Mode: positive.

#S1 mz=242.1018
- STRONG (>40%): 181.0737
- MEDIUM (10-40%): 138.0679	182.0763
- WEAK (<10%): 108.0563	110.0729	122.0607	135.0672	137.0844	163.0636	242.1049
Tentative composition C9H17NNaO5+. This ion alone may not settle the call. Eluted at 35 s.

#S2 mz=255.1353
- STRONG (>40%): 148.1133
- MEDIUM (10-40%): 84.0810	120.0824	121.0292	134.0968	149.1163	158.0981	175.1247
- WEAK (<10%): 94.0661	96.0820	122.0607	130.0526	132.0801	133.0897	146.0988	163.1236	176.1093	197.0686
Ion C12H19N2O4+, likely [M+H]+ of C12H18N2O4; structure open. Eluted at 43 s.
Fragment ions: 84.0810 C5H10N+; 94.0661 C6H8N+; 96.0820 C6H10N+; 120.0824 C8H10N+; 121.0292 C7H5O2+; 122.0607 C7H8NO+; 130.0526 C5H8NO3+; 132.0801 C9H10N+; 134.0968 C9H12N+; 146.0988 C10H12N+; 148.1133 C10H14N+; 158.0981 C11H12N+ (loss of CH7NO4); 163.1236 C10H15N2+ (loss of C2H4O4); 175.1247 C11H15N2+ (loss of CH4O4); 176.1093 C11H14NO+ (loss of CH5NO3)
Structure candidates for C12H18N2O4 [M+H]+, most likely first: pyrraline, NC(CCCCn1c(C=O)ccc1CO)C(=O)O 0.30; not listed 0.70

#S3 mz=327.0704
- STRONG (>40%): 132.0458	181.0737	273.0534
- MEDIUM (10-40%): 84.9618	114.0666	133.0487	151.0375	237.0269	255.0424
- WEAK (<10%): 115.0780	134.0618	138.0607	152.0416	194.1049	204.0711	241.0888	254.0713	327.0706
Tentative composition C12H16NaO9+. This ion alone may not settle the call. Some main peaks are unassigned, so the spectrum may be mixed. Eluted at 43 s.

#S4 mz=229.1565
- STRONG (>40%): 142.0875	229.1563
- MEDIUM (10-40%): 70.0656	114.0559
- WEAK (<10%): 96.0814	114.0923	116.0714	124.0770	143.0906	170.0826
Tentatively Tmap, CC(C(=O)N1CCCC1C(=O)[O-])[N+](C)(C)C (C11H21N2O3, [M]+). Eluted at 22 s.
Fragment ions: 70.0656 C4H8N+; 96.0814 C6H10N+; 114.0559 C5H8NO2+; 124.0770 C7H10NO+; 142.0875 C7H12NO2+ (loss of C4H9NO); 229.1563 precursor
Structure candidates, most likely first: Tmap, CC(C(=O)N1CCCC1C(=O)[O-])[N+](C)(C)C as [M]+ 0.68; C[N+](C)(C)CCC(=O)N1CCCC1C(=O)O as [M]+ (in silico) 0.03; not listed 0.29

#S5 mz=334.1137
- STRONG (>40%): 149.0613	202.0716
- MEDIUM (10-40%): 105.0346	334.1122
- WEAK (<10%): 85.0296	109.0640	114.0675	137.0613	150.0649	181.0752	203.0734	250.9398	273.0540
Ion C12H17N5NaO5+, likely [M+Na]+ of C12H17N5O5; structure open. Likely class: Purine nucleosides. Eluted at 42 s.
Fragment ions: 105.0346 C7H5O+; 114.0675 C4H8N3O+; 149.0613 C9H9O2+; 202.0716 C7H9N5NaO+; 334.1122 precursor
Structure candidates for C12H17N5O5 [M+Na]+, most likely first: N2,N2-Dimethylguanosine, CN(C)c1nc2c(ncn2C2OC(CO)C(O)C2O)c(=O)[nH]1 0.30; CCNc1nc2c(ncn2C2OC(CO)C(O)C2O)c(=O)[nH]1 0.04; not listed 0.66

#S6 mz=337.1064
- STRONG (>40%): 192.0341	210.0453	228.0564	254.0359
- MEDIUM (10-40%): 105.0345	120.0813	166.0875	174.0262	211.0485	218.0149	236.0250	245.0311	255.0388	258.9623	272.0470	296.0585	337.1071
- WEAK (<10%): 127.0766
Tentative formulas, best first: C15H17N2O7+ 0.15. Eluted at 79 s.

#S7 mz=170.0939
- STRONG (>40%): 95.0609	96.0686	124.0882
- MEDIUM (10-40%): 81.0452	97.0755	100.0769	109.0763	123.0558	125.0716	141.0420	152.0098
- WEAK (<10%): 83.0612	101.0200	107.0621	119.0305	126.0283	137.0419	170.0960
[M+H]+ of C7H11N3O2, probably 3-methylhistidine, Cn1cncc1CC(N)C(=O)O. Eluted at 20 s.
Fragment ions: 81.0452 C4H5N2+ from *c1cncn1C; 83.0612 C4H7N2+ from *c1cncn1C; 95.0609 C5H7N2+ from *Cc1cncn1C; 97.0755 C5H9N2+ from *Cc1cncn1C; 100.0769 C5H10NO+ (loss of C2H2N2O); 107.0621 C6H7N2+ (loss of CH5NO2); 109.0763 C6H9N2+ (loss of CH3NO2); 123.0558 C6H7N2O+ (loss of CH5NO); 124.0882 C6H10N3+ (loss of CH2O2); 125.0716 C6H9N2O+ (loss of CH3NO)
Structure candidates for C7H11N3O2 [M+H]+, most likely first: 3-methylhistidine, Cn1cncc1CC(N)C(=O)O 0.72; 1-Methyl-L-histidine, Cn1cnc(CC(N)C(=O)O)c1 0.05; not listed 0.23

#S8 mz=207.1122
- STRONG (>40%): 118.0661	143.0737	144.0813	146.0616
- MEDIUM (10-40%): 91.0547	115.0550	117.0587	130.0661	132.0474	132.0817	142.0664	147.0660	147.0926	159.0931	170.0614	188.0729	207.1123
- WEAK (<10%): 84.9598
[M+Na]+ of C9H16N2O2, probably N-[3-(2-oxopyrrolidin-1-yl)propyl]acetamide, CC(=O)NCCCN1CCCC1=O. This ion alone may not settle the call. Eluted at 46 s.
Fragment ions: 91.0547 C7H7+; 115.0550 C9H7+ (loss of H9N2NaO2); 118.0661 C8H8N+ (loss of CH8NNaO2); 130.0661 C9H8N+ (loss of H8NNaO2); 132.0817 C9H10N+ (loss of H6NNaO2); 144.0813 C8H11NNa+ (loss of CH5NO2); 147.0926 C9H11N2+ (loss of H5NaO2); 207.1123 precursor

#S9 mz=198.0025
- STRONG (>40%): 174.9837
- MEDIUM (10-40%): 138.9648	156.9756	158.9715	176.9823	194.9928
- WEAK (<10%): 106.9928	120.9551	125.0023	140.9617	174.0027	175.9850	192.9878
Likely inorganic or metal-containing ion. Eluted at 8 s.

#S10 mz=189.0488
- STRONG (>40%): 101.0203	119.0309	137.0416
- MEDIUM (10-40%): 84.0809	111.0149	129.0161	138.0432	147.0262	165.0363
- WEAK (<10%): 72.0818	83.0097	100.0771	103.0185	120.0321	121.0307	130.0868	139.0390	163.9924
No confident match or formula. Eluted at 13 s.

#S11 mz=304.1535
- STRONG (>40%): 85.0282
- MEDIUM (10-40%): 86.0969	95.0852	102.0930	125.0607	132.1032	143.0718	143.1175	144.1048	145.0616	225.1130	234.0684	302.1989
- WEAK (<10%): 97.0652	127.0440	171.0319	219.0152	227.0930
Tentative composition C12H22N3O6+. A better scan would help confirm this. Eluted at 59 s.
Fragment ions: 85.0282 C4H5O2+; 86.0969 C5H12N+; 95.0852 C7H11+; 97.0652 C6H9O+; 102.0930 C5H12NO+; 125.0607 C7H9O2+; 132.1032 C6H14NO2+; 143.0718 C7H11O3+; 143.1175 C7H15N2O+; 144.1048 C7H14NO2+; 145.0616 C5H9N2O3+; 171.0319 C7H7O5+; 227.0930 C11H15O5+ (loss of CH7N3O)

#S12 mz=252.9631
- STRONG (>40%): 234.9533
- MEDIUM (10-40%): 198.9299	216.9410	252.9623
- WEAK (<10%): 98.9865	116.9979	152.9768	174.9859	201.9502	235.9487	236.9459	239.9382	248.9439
Likely inorganic or metal-containing ion. Eluted at 7 s.

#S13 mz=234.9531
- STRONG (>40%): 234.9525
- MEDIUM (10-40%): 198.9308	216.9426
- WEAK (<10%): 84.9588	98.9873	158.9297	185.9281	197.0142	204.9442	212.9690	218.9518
Likely inorganic or metal-containing ion. Eluted at 2 s.

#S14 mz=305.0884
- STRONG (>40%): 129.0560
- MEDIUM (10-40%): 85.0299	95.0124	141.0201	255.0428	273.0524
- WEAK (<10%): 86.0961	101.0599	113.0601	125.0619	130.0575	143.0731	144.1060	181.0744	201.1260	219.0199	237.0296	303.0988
Ion C12H17O9+, likely [M+H]+ of C12H16O9; structure open. Eluted at 38 s.
Fragment ions: 85.0299 C4H5O2+; 95.0124 C5H3O2+; 101.0599 C5H9O2+; 125.0619 C7H9O2+; 129.0560 C6H9O3+; 141.0201 C6H5O4+; 143.0731 C7H11O3+

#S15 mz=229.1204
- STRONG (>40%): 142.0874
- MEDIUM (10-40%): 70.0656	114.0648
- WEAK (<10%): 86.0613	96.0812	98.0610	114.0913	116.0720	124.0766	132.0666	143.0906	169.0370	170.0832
Ion C10H17N2O4+, likely [M+H]+ of C10H16N2O4; structure open. Eluted at 20 s.
Fragment ions: 70.0656 C4H8N+; 96.0812 C6H10N+; 124.0766 C7H10NO+; 132.0666 C5H10NO3+ (loss of C5H7NO); 142.0874 C7H12NO2+ (loss of C3H5NO2)

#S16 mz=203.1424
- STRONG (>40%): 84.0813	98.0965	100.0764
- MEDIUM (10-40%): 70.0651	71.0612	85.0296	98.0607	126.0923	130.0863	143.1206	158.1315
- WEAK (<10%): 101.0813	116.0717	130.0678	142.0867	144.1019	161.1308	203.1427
Ion C9H19N2O3+, likely [M+H]+ of C9H18N2O3; structure open. Eluted at 21 s.
Fragment ions: 70.0651 C4H8N+; 71.0612 C3H7N2+; 84.0813 C5H10N+; 85.0296 C4H5O2+; 98.0607 C5H8NO+; 98.0965 C6H12N+; 100.0764 C5H10NO+; 116.0717 C5H10NO2+ (loss of C4H9NO); 126.0923 C7H12NO+ (loss of C2H7NO2); 130.0863 C6H12NO2+ (loss of C3H7NO); 142.0867 C7H12NO2+ (loss of C2H7NO); 143.1206 C7H15N2O+ (loss of C2H4O2); 144.1019 C7H14NO2+ (loss of C2H5NO); 161.1308 C7H17N2O2+ (loss of C2H2O); 203.1427 precursor

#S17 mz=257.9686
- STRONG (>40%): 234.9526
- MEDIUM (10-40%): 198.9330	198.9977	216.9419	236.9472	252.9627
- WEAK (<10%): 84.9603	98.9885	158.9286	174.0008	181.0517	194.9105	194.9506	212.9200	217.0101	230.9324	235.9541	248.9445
Likely inorganic or metal-containing ion. Eluted at 2 s.

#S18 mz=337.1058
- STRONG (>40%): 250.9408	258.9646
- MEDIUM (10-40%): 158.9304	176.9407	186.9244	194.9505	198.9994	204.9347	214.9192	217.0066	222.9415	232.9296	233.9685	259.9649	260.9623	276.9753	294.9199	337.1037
Tentative composition C18H18NaO5+. This ion alone may not settle the call. Some main peaks are unassigned, so the spectrum may be mixed. Eluted at 2 s.

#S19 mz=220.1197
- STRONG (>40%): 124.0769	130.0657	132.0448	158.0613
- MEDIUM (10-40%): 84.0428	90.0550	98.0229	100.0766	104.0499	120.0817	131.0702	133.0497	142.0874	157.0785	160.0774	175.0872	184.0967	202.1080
[M+H]+ of C9H17NO5, probably pantothenic acid, CC(C)(CO)C(O)C(=O)NCCC(=O)O. Eluted at 31 s.
Fragment ions: 90.0550 C3H8NO2+; 98.0229 C4H4NO2+; 100.0766 C5H10NO+; 104.0499 C7H6N+; 120.0817 C8H10N+; 124.0769 C7H10NO+ (loss of C2H8O4); 130.0657 C9H8N+ (loss of H10O5); 132.0448 C8H6NO+ (loss of CH12O4); 142.0874 C7H12NO2+ (loss of C2H6O3); 184.0967 C9H14NO3+ (loss of 2 H2O); 202.1080 C9H16NO4+ (loss of H2O)
Structure candidates for C9H17NO5 [M+H]+, most likely first: pantothenic acid, CC(C)(CO)C(O)C(=O)NCCC(=O)O 0.78; 3-[(2,4-dihydroxy-4-methylpentanoyl)amino]propanoic acid, CC(C)(O)CC(O)C(=O)NCCC(=O)O 0.03; not listed 0.19

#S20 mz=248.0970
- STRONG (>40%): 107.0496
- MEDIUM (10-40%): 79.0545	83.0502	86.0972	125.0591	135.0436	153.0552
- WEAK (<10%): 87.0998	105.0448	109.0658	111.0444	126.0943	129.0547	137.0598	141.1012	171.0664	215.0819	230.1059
Tentative composition C10H18NO4S+. Eluted at 52 s.
Fragment ions: 79.0545 C6H7+; 83.0502 C5H7O+; 107.0496 C7H7O+; 109.0658 C7H9O+; 111.0444 C6H7O2+; 125.0591 C7H9O2+; 129.0547 C6H9O3+; 135.0436 C8H7O2+; 137.0598 C8H9O2+; 153.0552 C8H9O3+ (loss of C2H9NOS); 171.0664 C8H11O4+ (loss of C2H7NS)

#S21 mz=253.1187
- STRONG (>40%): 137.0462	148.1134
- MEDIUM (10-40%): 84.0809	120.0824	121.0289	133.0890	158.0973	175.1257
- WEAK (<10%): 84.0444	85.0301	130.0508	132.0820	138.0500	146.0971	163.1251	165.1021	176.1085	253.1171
Tentative composition C12H17N2O4+. This spectrum alone may not be enough to confirm it. Eluted at 36 s.
Fragment ions: 84.0444 C4H6NO+; 84.0809 C5H10N+; 85.0301 C4H5O2+; 120.0824 C8H10N+; 121.0289 C7H5O2+; 130.0508 C5H8NO3+; 132.0820 C9H10N+; 146.0971 C10H12N+; 148.1134 C10H14N+; 158.0973 C11H12N+ (loss of CH5NO4); 163.1251 C10H15N2+ (loss of C2H2O4); 165.1021 C9H13N2O+ (loss of C3H4O3); 175.1257 C11H15N2+ (loss of CH2O4); 176.1085 C11H14NO+ (loss of CH3NO3)
Structure candidates for C12H16N2O4 [M+H]+, most likely first: Ser-phe, NC(CO)C(=O)NC(Cc1ccccc1)C(=O)O 0.16; not listed 0.84

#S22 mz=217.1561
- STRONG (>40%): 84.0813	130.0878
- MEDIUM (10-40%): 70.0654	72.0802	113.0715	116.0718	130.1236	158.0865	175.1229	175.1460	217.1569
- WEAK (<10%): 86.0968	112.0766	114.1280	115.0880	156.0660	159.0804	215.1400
Ion C10H21N2O3+, likely [M+H]+ of C10H20N2O3; structure open. Eluted at 21 s.
Fragment ions: 70.0654 C4H8N+; 72.0802 C4H10N+; 84.0813 C5H10N+; 86.0968 C5H12N+; 112.0766 C6H10NO+; 113.0715 C5H9N2O+; 114.1280 C7H16N+; 115.0880 C5H11N2O+; 116.0718 C5H10NO2+; 130.0878 C6H12NO2+ (loss of C4H9NO); 130.1236 C7H16NO+ (loss of C3H5NO2); 175.1460 C8H19N2O2+ (loss of C2H2O); 217.1569 precursor
Structure candidates for C10H20N2O3 [M+H]+, most likely first: N2-acetyl,N6,N6-dimethyllysine, CC(=O)NC(CCCCN(C)C)C(=O)O 0.21; not listed 0.79

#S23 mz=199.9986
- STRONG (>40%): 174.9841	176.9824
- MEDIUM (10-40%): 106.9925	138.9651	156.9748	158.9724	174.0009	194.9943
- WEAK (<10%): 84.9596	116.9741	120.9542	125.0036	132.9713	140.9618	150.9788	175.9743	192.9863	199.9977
Likely inorganic or metal-containing ion. Eluted at 12 s.

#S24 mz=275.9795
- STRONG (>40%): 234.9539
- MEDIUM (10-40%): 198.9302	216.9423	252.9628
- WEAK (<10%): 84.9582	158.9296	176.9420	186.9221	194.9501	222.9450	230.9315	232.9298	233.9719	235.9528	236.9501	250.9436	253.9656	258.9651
Likely inorganic or metal-containing ion. Eluted at 11 s.

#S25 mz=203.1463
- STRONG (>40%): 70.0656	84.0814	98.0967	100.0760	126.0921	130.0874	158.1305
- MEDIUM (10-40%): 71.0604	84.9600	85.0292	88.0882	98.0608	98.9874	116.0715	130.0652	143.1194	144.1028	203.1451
No confident match or formula. Eluted at 19 s.

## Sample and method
Source: Homo sapiens
Instrument: impact
Preparation in this study: C18 reversed-phase UHPLC on a Bruker Maxis Impact, positive polarity LC-MS/MS. Solvent blanks, standard mixes and swab blanks run alongside samples.
Method: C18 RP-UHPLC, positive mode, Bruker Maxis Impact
Clinical group: type 1 diabetes
Material: Urine
Study: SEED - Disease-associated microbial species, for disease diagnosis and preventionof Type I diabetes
Keywords: SEED Grants, GNPS, Metabolomics, Type 1 Diabetes
Accession: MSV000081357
